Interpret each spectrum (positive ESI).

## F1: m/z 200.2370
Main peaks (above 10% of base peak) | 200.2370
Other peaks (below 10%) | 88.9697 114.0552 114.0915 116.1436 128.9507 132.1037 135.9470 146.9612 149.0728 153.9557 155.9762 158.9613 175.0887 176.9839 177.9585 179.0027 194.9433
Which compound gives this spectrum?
Ion formula probably C13H30N+. Observed at 109 s.

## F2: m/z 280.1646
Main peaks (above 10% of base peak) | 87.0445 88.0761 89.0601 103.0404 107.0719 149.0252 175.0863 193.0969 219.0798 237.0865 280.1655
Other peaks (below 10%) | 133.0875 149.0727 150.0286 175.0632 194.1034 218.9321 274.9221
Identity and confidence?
Ion formula probably C14H22N3O3+. Observed at 101 s.

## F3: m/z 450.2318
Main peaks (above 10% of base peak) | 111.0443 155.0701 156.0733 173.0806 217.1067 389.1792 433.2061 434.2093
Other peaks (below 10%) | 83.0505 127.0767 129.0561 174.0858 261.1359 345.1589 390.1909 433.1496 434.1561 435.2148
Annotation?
[M+NH4]+ of C20H32O10, probably 1,4,7,14,17,20-hexaoxacyclohexacosane-8,13,21,26-tetrone, O=C1CCCCC(=O)OCCOCCOC(=O)CCCCC(=O)OCCOCCO1. Observed at 108 s.
Chance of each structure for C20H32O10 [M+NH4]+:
1,4,7,14,17,20-hexaoxacyclohexacosane-8,13,21,26-tetrone, O=C1CCCCC(=O)OCCOCCOC(=O)CCCCC(=O)OCCOCCO1: 74%
not listed: 26%

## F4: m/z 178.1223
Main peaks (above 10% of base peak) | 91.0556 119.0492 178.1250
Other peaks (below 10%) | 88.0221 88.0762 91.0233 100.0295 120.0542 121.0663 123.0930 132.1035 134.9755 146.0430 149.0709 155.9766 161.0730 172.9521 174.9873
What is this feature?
Likely formula C11H15NO ([M+H]+, ion C11H16NO+). Observed at 119 s.

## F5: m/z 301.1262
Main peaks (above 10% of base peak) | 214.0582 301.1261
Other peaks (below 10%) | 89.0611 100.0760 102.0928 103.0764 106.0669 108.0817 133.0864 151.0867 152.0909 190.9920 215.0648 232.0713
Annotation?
Likely formula C13H18N4O3 ([M+Na]+, ion C13H18N4NaO3+). This ion alone may not settle the call. Observed at 112 s.

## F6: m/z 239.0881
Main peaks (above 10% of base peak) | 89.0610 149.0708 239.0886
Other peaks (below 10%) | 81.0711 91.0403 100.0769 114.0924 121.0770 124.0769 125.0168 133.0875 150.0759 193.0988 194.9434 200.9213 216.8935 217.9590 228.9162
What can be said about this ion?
Composition C10H16NaO5+; not identified further. This ion alone may not settle the call. Observed at 109 s.

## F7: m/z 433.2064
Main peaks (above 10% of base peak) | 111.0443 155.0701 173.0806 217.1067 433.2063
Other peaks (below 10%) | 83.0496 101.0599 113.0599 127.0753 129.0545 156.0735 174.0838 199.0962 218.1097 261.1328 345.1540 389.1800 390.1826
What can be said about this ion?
[M+H]+ of C20H32O10; best candidate, uncertain: 1,4,7,14,17,20-hexaoxacyclohexacosane-8,13,21,26-tetrone, O=C1CCCCC(=O)OCCOCCOC(=O)CCCCC(=O)OCCOCCO1. Observed at 120 s.
Chance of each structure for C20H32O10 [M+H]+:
1,4,7,14,17,20-hexaoxacyclohexacosane-8,13,21,26-tetrone, O=C1CCCCC(=O)OCCOCCOC(=O)CCCCC(=O)OCCOCCO1: 67%
not listed: 33%

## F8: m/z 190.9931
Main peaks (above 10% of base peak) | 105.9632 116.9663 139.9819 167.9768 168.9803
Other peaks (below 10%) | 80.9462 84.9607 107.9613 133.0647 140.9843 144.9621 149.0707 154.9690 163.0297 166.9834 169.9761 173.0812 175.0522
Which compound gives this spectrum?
Reads as inorganic or metal-containing ion. Observed at 102 s.

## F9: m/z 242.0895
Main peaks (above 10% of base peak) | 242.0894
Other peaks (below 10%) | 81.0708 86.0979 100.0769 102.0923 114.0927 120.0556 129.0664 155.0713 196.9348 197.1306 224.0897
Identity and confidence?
Composition C11H13N3NaO2+; not identified further. This ion alone may not settle the call. Observed at 112 s.

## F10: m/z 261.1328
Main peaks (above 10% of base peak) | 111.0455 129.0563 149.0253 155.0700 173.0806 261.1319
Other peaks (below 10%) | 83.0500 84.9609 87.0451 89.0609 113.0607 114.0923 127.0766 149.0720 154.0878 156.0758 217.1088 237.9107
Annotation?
Reads as magnesium adduct ion (MgC12H19N3O2+). Observed at 101 s.

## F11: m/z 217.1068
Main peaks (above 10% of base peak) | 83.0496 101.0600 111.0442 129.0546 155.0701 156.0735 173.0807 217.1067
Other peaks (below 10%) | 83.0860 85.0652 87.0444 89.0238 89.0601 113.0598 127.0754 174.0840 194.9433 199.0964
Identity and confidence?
[M+H]+ of C10H16O5; best candidate, uncertain: Lactone G (AA-DEG), O=C1CCCCC(=O)OCCOCCO1. Observed at 104 s.
Chance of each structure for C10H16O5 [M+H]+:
Lactone G (AA-DEG), O=C1CCCCC(=O)OCCOCCO1: 63%
not listed: 37%

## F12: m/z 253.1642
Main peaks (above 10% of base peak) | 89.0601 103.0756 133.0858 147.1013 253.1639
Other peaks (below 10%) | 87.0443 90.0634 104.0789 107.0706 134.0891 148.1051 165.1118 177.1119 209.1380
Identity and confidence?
[M+H]+ of C11H24O6; probably 2,5,8,11,14-Pentaoxahexadecan-16-ol, COCCOCCOCCOCCOCCO or a near isomer. Class: Organooxygen compounds. Observed at 106 s.
Chance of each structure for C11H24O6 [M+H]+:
2,5,8,11,14-Pentaoxahexadecan-16-ol, COCCOCCOCCOCCOCCO: 42%
not listed: 58%

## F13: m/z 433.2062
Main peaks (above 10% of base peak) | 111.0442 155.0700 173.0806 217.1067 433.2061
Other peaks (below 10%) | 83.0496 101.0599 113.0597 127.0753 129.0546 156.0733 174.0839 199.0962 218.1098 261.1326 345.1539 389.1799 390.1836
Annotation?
[M+H]+ of C20H32O10; best candidate, uncertain: 1,4,7,14,17,20-hexaoxacyclohexacosane-8,13,21,26-tetrone, O=C1CCCCC(=O)OCCOCCOC(=O)CCCCC(=O)OCCOCCO1. Observed at 108 s.
Chance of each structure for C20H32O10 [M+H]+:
1,4,7,14,17,20-hexaoxacyclohexacosane-8,13,21,26-tetrone, O=C1CCCCC(=O)OCCOCCOC(=O)CCCCC(=O)OCCOCCO1: 67%
not listed: 33%

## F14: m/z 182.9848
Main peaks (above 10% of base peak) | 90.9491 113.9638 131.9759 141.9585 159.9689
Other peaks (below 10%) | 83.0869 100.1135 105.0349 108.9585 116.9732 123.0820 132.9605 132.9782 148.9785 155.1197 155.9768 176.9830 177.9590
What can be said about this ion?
Reads as inorganic or metal-containing ion. Observed at 104 s.

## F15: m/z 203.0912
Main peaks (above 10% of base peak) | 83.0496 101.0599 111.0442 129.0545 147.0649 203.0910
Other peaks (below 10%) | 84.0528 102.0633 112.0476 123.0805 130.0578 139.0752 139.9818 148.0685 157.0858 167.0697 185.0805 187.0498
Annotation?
Likely formula C9H14O5 ([M+H]+, ion C9H15O5+). Observed at 101 s.
Chance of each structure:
6-(2,3-dihydroxypropoxy)-6-oxohexanoic acid, O=C(O)CCCCC(=O)OCC(O)CO as [M+H-H2O]+: 9%
6-(oxiran-2-ylmethoxy)-6-oxohexanoic acid, O=C(O)CCCCC(=O)OCC1CO1 as [M+H]+: 3%
O=C1CCCCC(=O)OCC(O)CO1 as [M+H]+ (in silico): 3%
not listed: 85%

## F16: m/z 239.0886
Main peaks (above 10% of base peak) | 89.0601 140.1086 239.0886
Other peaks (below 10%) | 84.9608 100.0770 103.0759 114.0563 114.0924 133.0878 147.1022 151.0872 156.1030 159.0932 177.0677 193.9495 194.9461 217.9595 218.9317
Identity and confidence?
Ion formula probably C10H16NaO5+. Observed at 119 s.

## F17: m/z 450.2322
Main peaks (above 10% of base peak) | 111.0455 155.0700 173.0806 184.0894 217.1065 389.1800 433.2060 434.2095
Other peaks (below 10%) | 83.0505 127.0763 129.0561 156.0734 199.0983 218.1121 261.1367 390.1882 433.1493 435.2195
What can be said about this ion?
[M+NH4]+ of C20H32O10, probably 1,4,7,14,17,20-hexaoxacyclohexacosane-8,13,21,26-tetrone, O=C1CCCCC(=O)OCCOCCOC(=O)CCCCC(=O)OCCOCCO1. Observed at 121 s.
Chance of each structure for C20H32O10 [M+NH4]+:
1,4,7,14,17,20-hexaoxacyclohexacosane-8,13,21,26-tetrone, O=C1CCCCC(=O)OCCOCCOC(=O)CCCCC(=O)OCCOCCO1: 74%
not listed: 26%

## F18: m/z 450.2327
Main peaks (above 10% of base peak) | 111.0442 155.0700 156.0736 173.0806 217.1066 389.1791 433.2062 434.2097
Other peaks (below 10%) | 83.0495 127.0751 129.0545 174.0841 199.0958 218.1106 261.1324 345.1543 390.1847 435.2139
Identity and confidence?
[M+NH4]+ of C20H32O10, probably 1,4,7,14,17,20-hexaoxacyclohexacosane-8,13,21,26-tetrone, O=C1CCCCC(=O)OCCOCCOC(=O)CCCCC(=O)OCCOCCO1. Observed at 114 s.
Chance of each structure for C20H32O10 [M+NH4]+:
1,4,7,14,17,20-hexaoxacyclohexacosane-8,13,21,26-tetrone, O=C1CCCCC(=O)OCCOCCOC(=O)CCCCC(=O)OCCOCCO1: 74%
not listed: 26%

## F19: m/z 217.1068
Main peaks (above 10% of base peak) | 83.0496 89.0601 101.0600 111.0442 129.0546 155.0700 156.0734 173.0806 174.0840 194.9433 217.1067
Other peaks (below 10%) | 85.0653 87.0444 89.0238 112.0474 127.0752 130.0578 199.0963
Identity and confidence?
[M+H]+ of C10H16O5; best candidate, uncertain: Lactone G (AA-DEG), O=C1CCCCC(=O)OCCOCCO1. Observed at 122 s.
Chance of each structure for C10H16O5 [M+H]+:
Lactone G (AA-DEG), O=C1CCCCC(=O)OCCOCCO1: 63%
not listed: 37%

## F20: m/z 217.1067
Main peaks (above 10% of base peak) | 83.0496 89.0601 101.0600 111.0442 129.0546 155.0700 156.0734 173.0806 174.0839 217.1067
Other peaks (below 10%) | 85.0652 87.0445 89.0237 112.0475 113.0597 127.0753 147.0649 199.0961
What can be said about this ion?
[M+H]+ of C10H16O5; best candidate, uncertain: Lactone G (AA-DEG), O=C1CCCCC(=O)OCCOCCO1. Observed at 116 s.
Chance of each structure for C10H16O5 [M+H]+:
Lactone G (AA-DEG), O=C1CCCCC(=O)OCCOCCO1: 63%
not listed: 37%

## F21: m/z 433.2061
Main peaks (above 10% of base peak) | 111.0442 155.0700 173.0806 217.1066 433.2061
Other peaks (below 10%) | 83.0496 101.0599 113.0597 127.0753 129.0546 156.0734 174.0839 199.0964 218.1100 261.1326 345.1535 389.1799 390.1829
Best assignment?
[M+H]+ of C20H32O10; best candidate, uncertain: 1,4,7,14,17,20-hexaoxacyclohexacosane-8,13,21,26-tetrone, O=C1CCCCC(=O)OCCOCCOC(=O)CCCCC(=O)OCCOCCO1. Class: Carboxylic acids and derivatives. Observed at 114 s.
Chance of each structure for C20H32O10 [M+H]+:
1,4,7,14,17,20-hexaoxacyclohexacosane-8,13,21,26-tetrone, O=C1CCCCC(=O)OCCOCCOC(=O)CCCCC(=O)OCCOCCO1: 67%
not listed: 33%

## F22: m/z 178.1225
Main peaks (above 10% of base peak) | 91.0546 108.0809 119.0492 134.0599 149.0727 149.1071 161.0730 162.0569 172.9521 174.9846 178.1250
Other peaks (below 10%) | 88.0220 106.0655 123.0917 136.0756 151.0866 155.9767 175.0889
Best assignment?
Likely formula C11H15NO ([M+H]+, ion C11H16NO+). Observed at 107 s.

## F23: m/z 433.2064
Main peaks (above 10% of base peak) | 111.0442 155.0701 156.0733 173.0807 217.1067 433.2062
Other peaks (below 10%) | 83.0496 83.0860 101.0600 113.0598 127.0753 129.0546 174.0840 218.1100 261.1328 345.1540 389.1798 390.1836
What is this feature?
[M+H]+ of C20H32O10; best candidate, uncertain: 1,4,7,14,17,20-hexaoxacyclohexacosane-8,13,21,26-tetrone, O=C1CCCCC(=O)OCCOCCOC(=O)CCCCC(=O)OCCOCCO1. Class: Carboxylic acids and derivatives. Observed at 102 s.
Chance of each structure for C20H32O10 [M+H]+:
1,4,7,14,17,20-hexaoxacyclohexacosane-8,13,21,26-tetrone, O=C1CCCCC(=O)OCCOCCOC(=O)CCCCC(=O)OCCOCCO1: 67%
not listed: 33%

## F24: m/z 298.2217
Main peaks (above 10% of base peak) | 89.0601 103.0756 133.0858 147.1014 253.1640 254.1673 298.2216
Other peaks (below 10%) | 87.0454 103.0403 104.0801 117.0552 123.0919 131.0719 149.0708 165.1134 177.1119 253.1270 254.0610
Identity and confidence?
Ion formula probably C13H32NO6+. Observed at 109 s.

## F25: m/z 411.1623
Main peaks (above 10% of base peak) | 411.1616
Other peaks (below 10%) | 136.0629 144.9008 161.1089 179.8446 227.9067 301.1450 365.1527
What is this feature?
Ion formula probably C16H23N6O7+. This scan alone may not settle the call. Observed at 107 s.

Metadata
Organism or sample type: Homo sapiens
Acquired on: Q Exactive
Preparation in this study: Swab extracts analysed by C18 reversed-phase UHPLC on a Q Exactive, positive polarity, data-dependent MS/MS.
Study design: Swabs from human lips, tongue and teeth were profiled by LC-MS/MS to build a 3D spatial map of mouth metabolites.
Method: C18 RP-UHPLC, Q Exactive, positive mode
Material: mouth swab
Title: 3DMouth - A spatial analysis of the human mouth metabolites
